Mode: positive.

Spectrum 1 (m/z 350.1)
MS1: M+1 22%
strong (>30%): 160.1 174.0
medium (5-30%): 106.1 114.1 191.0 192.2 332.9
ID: [M+H]+ of C16H19N3O4S; a weak lead is Ampicillin, CC1(C)SC2C(NC(=O)C(N)c3ccccc3)C(=O)N2C1C(=O)O or something close to it. The call may need more than this one scan. RT 520 s. Collision energy 35.
Candidates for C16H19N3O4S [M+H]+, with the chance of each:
Ampicillin, CC1(C)SC2C(NC(=O)C(N)c3ccccc3)C(=O)N2C1C(=O)O 0.35
CC1(C)SC(=O)C(NC(=O)C(N)c2ccccc2)=CNC1C(=O)O 0.07
CC1(C)SC2C(C(=O)O)N=C(C(N)c3ccccc3)N2C1C(=O)O 0.04
not listed 0.54

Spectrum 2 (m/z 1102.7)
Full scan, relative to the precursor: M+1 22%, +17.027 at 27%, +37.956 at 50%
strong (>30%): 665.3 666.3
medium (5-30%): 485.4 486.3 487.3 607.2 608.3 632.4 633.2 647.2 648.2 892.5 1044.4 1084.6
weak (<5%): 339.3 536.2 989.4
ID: Tentative composition C56H100N3O18+. The call may need more than this one scan. RT 479 s. Collision energy 35.

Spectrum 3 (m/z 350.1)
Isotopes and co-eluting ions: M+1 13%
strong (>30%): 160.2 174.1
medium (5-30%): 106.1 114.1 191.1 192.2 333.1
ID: Tentative composition C16H20N3O4S+. The call may need more than this one scan. RT 505 s. Collision energy 35.

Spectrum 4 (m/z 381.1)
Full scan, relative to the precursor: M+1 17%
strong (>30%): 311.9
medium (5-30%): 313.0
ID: Reads as inorganic or metal-containing ion. This scan alone may not settle the call. RT 454 s. Collision energy 35.

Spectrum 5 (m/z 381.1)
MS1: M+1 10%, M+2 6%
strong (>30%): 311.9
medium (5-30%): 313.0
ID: Reads as inorganic or metal-containing ion. This scan alone may not settle the call. RT 452 s. Collision energy 35.

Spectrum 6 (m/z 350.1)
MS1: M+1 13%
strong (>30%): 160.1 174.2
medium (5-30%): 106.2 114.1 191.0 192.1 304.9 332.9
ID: Tentative composition C16H20N3O4S+. The call may need more than this one scan. RT 516 s. Collision energy 35.

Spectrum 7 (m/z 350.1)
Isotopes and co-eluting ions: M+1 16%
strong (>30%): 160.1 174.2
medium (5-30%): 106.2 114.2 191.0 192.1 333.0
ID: Tentative composition C16H20N3O4S+. The call may need more than this one scan. RT 512 s. Collision energy 35.

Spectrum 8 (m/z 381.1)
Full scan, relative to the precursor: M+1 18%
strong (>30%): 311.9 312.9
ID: Reads as inorganic or metal-containing ion. This scan alone may not settle the call. RT 448 s. Collision energy 35.

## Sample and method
Species named by the depositors: Spinacia oleracea
Acquired on: LTQ-FT (Thermo Fisher Scientific)
Run details: treatment: UV cut film; organism: Spinacia oleracea; cultivar: Kanaji; tissue: leaf
